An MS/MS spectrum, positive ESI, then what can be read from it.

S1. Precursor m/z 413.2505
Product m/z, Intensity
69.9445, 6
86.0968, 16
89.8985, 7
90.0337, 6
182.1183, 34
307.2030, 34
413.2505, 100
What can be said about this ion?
Small ions: 90.0337 C6H4N+, 86.0968 C5H12N+. Possible markers: 86.0968 (leucine or isoleucine immonium). No formula scored well. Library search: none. Retention time: 3.2 min.

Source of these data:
Organism or sample type: Rattus
Instrument: Q Exactive
Preparation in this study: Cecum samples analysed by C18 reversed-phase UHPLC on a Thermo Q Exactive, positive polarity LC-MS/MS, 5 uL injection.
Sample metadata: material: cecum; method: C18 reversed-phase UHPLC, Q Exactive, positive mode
Title: SEED - Rat Cecum
Repository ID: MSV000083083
